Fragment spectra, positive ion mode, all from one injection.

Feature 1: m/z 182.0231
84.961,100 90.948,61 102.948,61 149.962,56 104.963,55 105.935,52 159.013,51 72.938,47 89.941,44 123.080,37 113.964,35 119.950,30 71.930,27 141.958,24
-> Reads as inorganic or metal-containing ion. RT = 10.3 min Energy setting: 30.

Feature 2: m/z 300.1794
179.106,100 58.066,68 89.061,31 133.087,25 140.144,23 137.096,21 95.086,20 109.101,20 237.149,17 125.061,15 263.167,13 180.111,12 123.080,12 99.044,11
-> Ion formula probably C15H26NO5+. RT = 10.2 min Energy setting: 30.
Assigned peaks: 237.149 = C14H21O3+ (loss of CH5NO2); 137.096 = C9H13O+; 133.087 = C6H13O3+; 125.061 = C7H9O2+; 123.080 = C8H11O+; 109.101 = C8H13+; 99.044 = C5H7O2+; 95.086 = C7H11+; 89.061 = C4H9O2+

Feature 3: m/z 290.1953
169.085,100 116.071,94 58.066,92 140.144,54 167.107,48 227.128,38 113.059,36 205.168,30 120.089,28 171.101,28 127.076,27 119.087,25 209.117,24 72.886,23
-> Ion formula probably C14H28NO5+. This scan alone may not settle the call. RT = 10.2 min Energy setting: 30.
Assigned peaks: 227.128 = C12H19O4+ (loss of C2H9NO); 209.117 = C12H17O3+ (loss of C2H11NO2); 140.144 = C9H18N+; 127.076 = C7H11O2+; 119.087 = C9H11+; 116.071 = C5H10NO2+; 113.059 = C6H9O2+; 58.066 = C3H8N+

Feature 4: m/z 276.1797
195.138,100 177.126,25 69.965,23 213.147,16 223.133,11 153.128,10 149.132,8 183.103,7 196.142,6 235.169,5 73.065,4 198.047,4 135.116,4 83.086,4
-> Ion formula probably C13H26NO5+. This scan alone may not settle the call. RT = 10.2 min Energy setting: 30.

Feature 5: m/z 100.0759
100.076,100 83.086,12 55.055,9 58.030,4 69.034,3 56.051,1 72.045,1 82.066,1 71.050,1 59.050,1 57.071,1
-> Ion formula probably C5H10NO+. RT = 10.2 min Energy setting: 30.
Assigned peaks: 100.076 = C5H10NO+ (precursor); 82.066 = C5H8N+ (loss of H2O); 72.045 = C3H6NO+ (loss of C2H4); 71.050 = C4H7O+ (loss of CH3N); 69.034 = C4H5O+ (loss of CH5N); 59.050 = C3H7O+ (loss of C2H3N); 58.030 = C2H4NO+ (loss of C3H6); 57.071 = C4H9+ (loss of HNCO); 56.051 = C3H6N+ (loss of C2H4O); 55.055 = C4H7+ (loss of CH3NO)

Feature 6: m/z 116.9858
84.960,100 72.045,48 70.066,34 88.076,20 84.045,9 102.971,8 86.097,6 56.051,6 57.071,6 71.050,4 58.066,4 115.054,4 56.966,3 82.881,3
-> Neutral losses: CH4O to 84.960. RT = 10.2 min Energy setting: 30.

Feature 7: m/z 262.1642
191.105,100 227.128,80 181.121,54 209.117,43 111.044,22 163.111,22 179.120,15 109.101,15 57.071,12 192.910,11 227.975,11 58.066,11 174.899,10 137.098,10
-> Composition C12H24NO5+; not identified further. This scan alone may not settle the call. RT = 10.2 min Energy setting: 30.

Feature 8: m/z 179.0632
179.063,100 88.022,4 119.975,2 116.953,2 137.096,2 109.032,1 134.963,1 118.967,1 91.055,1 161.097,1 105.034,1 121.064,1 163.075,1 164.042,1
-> Reads as inorganic or metal-containing ion. This scan alone may not settle the call. RT = 10.2 min Energy setting: 30.

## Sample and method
Species: Homo sapiens
Acquired on: Agilent 6545 QTOF
Sample metadata: material: breast cancer cells; genotype: control (empty vector); extract: 80% methanol; strain: MDA-MB-231; chromatography: Reversed phase; Agilent InfityLab Poroshell 120 SB-C18 (100 x 2.1mm, 2.7um)
Study: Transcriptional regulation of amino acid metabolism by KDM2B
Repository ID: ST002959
